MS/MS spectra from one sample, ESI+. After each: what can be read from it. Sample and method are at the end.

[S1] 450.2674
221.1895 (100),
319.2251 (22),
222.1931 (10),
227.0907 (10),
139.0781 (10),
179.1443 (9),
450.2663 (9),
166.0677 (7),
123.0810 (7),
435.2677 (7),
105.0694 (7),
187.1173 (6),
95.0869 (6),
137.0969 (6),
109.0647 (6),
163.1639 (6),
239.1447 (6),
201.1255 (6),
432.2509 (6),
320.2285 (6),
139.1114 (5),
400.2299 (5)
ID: Fragments with one fitting formula: 137.0969 C9H13O+, 123.0810 C8H11O+, 105.0694 C8H9+. No confident formula. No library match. Observed at 229 s.

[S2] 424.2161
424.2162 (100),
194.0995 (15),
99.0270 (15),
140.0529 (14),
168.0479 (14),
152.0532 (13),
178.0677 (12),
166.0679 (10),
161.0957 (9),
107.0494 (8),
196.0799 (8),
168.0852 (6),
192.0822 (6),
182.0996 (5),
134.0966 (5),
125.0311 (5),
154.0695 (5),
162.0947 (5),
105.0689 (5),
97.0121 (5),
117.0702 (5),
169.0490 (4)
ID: Ranked ion formulas (unconfirmed): C22H34NO5S+ 0.59. The first would be C22H33NO5S as [M+H]+. Assuming C22H34NO5S+: assigned ions: 196.0799 C10H14NOS+, 194.0995 C11H16NS+, 182.0996 C10H16NS+, 178.0677 C10H12NS+, 168.0852 C9H14NS+, 168.0479 C8H10NOS+, 166.0679 C9H12NS+, 162.0947 C7H16NOS+, 161.0957 C11H13O+, 154.0695 C8H12NS+, 152.0532 C8H10NS+, 140.0529 C7H10NS+, 134.0966 C9H12N+, 117.0702 C9H9+, 107.0494 C7H7O+, 105.0689 C8H9+, 99.0270 C5H7S+, 97.0121 CH5O5+. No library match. Observed at 230 s.

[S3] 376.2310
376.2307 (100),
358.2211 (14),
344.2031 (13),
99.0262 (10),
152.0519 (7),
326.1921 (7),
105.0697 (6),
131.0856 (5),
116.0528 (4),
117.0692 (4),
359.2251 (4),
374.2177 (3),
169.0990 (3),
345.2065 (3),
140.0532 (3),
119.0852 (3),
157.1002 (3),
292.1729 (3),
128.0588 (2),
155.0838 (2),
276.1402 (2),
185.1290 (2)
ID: C22H34NO2S+; most likely C22H33NO2S as [M+H]+. No structure assigned. Observed at 237 s.
Annotated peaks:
- m/z 99.0262 C5H7S+
- m/z 105.0697 C8H9+
- m/z 116.0528 C5H10NS+
- m/z 117.0692 C9H9+
- m/z 119.0852 C9H11+
- m/z 131.0856 C10H11+
- m/z 140.0532 C7H10NS+
- m/z 152.0519 C8H10NS+
- m/z 157.1002 C12H13+
- m/z 276.1402 C16H22NOS+
- m/z 292.1729 C17H26NOS+
- m/z 326.1921 C21H28NS+
- m/z 344.2031 C21H30NOS+
- m/z 358.2211 C22H32NOS+
- m/z 376.2307 precursor

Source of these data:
Source: Cyanobacteria
Mass spectrometer: maXis
Dataset: Cyanobacteria Plate 32 33 34
Tags: cyanobacterial extracts
Repository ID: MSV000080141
